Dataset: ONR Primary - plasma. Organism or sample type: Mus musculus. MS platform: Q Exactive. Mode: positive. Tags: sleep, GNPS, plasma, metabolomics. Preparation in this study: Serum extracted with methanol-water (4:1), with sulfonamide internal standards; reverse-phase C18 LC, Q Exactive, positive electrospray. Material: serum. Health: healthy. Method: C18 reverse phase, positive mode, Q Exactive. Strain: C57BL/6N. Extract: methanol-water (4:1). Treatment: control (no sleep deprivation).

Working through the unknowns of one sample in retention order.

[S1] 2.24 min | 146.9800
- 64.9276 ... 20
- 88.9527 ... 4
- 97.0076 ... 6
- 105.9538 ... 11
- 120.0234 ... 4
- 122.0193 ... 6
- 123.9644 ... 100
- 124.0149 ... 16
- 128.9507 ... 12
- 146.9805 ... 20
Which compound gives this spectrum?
Reads as inorganic or metal-containing ion. A better scan would help confirm this. Estimated probability 0.78.

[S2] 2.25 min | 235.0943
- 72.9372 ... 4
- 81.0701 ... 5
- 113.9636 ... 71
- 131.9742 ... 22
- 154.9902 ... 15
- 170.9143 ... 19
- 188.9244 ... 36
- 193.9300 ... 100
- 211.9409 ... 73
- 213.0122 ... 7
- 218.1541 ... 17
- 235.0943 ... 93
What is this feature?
Reads as inorganic or metal-containing ion. Estimated probability 0.80.

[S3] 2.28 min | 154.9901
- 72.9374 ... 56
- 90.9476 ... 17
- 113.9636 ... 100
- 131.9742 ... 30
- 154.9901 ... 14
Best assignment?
Reads as inorganic or metal-containing ion. Estimated probability 0.80.

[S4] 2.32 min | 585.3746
- 84.0808 ... 8 "C5H10N+"
- 102.0913 ... 100 "C5H12NO+"
- 123.1168 ... 13 "C9H15+"
- 128.1069 ... 7 "C7H14NO+"
- 145.0497 ... 5 "C6H9O4+"
- 202.1072 ... 34 "C9H16NO4+"
- 284.1856 ... 7 "C15H26NO4+"
- 585.3762 ... 19 "C30H53N2O9+ precursor"
Annotation?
Best ion formula, uncertain: C30H53N2O9+. Estimated probability 0.69.
Ranked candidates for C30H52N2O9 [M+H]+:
- CC1(C)CC(OC(=O)CCC(=O)OC2CC(C)(C)N(CCOC(=O)CCC(=O)O)C(C)(C)C2)CC(C)(C)N1CCO (in silico), p=0.10
- none of these, p=0.90

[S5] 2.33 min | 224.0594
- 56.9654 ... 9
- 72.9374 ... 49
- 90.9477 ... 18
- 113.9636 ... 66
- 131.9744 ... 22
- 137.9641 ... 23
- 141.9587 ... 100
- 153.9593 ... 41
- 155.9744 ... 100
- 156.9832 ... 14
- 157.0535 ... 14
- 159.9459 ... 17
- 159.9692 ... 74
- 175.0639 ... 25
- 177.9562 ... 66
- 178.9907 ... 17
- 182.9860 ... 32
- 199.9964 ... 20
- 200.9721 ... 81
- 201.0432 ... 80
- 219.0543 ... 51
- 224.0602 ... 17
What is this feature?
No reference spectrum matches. Formula: undetermined.

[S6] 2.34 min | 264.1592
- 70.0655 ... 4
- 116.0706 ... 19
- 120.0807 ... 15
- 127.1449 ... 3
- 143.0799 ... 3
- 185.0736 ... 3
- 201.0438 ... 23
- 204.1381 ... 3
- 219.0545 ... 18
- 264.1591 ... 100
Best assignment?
Best ion formula, uncertain: C15H22NO3+. This spectrum alone may not be enough to confirm it.

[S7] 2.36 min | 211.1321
- 56.9652 ... 11
- 58.0657 ... 14
- 71.0493 ... 13 "C4H7O+"
- 85.0647 ... 23 "C5H9O+"
- 88.9525 ... 56
- 95.0490 ... 26 "C6H7O+"
- 97.0649 ... 32 "C6H9O+"
- 99.0441 ... 100 "C5H7O2+"
- 111.0802 ... 13 "C7H11O+"
- 113.9638 ... 16
- 119.0853 ... 11 "C9H11+ (C3H8O3 lost)"
- 128.9507 ... 77
- 129.9345 ... 13
- 132.9648 ... 12
- 133.1011 ... 27 "C10H13+ (C2H6O3 lost)"
- 135.0803 ... 35 "C9H11O+ (C3H8O2 lost)"
- 146.9613 ... 37
- 147.9447 ... 12
- 151.1117 ... 38 "C10H15O+ (C2H4O2 lost)"
- 188.9229 ... 15
- 193.1219 ... 45 "C12H17O2+ (H2O lost)"
- 193.9296 ... 24
What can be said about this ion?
Best ion formula, uncertain: C12H19O3+. Estimated probability 0.56.

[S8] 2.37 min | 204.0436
- 68.0500 ... 1 "C4H6N+"
- 80.9452 ... 1
- 81.0448 ... 3 "C4H5N2+"
- 84.9598 ... 1
- 95.0605 ... 6 "C5H7N2+"
- 100.0758 ... 1 "C5H10NO+"
- 121.9577 ... 2
- 122.0712 ... 11 "C6H8N3+ (H2O3S lost)"
- 124.0868 ... 7 "C6H10N3+ (SO3 lost)"
- 125.0707 ... 1 "C6H9N2O+ (HNO2S lost)"
- 126.0546 ... 1 "C6H8NO2+ (H2N2OS lost)"
- 139.9821 ... 10
- 162.9982 ... 1
- 163.0508 ... 1
- 164.0710 ... 1
- 173.0707 ... 1
- 186.0333 ... 3 "C6H8N3O2S+ (H2O lost)"
- 204.0437 ... 100 "C6H10N3O3S+ precursor"
Identity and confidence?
Likely formula C6H9N3O3S ([M+H]+, ion C6H10N3O3S+). Estimated probability 0.86.
Ranked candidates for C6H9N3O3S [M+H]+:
- (4-amino-2-methylpyrimidin-5-yl)methanesulfonic acid, Cc1ncc(CS(=O)(=O)O)c(N)n1, p=0.06
- (4,6-dimethylpyrimidin-2-yl)sulfamic acid, Cc1cc(C)nc(NS(=O)(=O)O)n1, p=0.06
- none of these, p=0.88
